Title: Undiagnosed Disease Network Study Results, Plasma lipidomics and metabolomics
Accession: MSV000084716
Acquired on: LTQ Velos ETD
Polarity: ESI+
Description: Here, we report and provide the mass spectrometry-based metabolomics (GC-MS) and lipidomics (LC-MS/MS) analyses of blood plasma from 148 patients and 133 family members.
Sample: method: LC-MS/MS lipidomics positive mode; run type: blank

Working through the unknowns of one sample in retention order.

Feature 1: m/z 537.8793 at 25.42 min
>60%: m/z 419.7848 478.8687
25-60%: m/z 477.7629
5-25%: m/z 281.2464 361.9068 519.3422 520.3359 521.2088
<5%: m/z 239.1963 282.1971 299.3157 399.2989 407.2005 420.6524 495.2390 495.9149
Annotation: Likely inorganic or metal-containing ion. This scan alone may not settle the call.

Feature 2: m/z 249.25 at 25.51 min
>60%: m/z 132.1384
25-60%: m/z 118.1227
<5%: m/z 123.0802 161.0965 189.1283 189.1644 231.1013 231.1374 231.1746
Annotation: No formula scored well. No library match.

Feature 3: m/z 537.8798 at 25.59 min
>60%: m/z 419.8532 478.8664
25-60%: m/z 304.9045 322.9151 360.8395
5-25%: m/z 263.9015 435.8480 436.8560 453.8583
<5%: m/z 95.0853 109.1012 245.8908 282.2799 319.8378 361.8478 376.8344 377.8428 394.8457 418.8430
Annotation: Likely inorganic or metal-containing ion.

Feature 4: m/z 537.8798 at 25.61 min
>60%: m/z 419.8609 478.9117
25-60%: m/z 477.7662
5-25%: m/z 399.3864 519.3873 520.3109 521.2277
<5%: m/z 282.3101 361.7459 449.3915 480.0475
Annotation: Likely inorganic or metal-containing ion. This scan alone may not settle the call.

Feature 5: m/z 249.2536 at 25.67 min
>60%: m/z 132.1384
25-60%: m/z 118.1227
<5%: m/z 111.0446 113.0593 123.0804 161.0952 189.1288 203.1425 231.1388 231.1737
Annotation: Small ions: 132.1384 C7H18NO+, 118.1227 C6H16NO+. No formula scored well. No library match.

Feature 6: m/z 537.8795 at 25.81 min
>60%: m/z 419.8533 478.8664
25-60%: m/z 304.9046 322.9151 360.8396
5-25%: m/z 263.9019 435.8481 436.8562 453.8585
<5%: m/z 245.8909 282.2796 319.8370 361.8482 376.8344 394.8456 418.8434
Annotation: Likely inorganic or metal-containing ion.

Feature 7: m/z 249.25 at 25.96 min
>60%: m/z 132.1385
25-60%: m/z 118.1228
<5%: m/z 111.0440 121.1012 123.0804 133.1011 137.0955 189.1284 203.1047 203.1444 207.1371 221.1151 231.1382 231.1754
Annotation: No formula scored well. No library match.

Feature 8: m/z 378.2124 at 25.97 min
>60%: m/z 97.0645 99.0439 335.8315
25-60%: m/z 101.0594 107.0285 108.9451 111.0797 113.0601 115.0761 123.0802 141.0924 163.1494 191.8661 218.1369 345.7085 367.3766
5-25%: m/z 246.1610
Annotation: Small ions: 123.0802 C8H11O+, 113.0601 C6H9O2+, 101.0594 C5H9O2+, 99.0439 C5H7O2+, 97.0645 C6H9O+. No formula scored well. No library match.

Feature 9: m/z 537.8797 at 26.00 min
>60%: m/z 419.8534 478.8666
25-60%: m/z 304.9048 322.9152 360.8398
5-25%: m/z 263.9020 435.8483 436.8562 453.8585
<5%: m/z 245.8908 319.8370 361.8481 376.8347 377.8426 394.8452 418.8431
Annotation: Likely inorganic or metal-containing ion.

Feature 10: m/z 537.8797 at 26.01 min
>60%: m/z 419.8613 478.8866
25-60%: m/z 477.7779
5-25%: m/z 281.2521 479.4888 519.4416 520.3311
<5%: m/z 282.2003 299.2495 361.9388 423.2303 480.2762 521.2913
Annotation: Likely inorganic or metal-containing ion. This scan alone may not settle the call.

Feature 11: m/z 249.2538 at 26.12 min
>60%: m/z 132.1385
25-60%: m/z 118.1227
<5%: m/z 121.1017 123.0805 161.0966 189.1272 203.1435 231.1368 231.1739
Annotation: Small ions: 132.1385 C7H18NO+, 118.1227 C6H16NO+. No formula scored well. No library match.

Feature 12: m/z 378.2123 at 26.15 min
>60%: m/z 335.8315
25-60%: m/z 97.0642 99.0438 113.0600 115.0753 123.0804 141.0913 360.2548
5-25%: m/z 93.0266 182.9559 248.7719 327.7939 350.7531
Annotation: Small ions: 141.0913 C8H13O2+, 123.0804 C8H11O+, 115.0753 C6H11O2+, 113.0600 C6H9O2+, 99.0438 C5H7O2+. No formula scored well. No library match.

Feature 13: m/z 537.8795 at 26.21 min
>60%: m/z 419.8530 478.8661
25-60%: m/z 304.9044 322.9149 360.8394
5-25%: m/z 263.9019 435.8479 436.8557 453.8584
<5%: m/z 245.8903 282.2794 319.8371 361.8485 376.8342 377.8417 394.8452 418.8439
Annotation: Likely inorganic or metal-containing ion.

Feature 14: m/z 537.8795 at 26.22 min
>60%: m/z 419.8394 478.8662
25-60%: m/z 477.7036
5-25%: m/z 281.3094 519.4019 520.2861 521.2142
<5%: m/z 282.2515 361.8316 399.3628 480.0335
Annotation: Likely inorganic or metal-containing ion. This scan alone may not settle the call.

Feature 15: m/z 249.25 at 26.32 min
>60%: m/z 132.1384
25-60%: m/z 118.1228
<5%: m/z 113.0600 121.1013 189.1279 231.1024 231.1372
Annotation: No formula scored well. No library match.
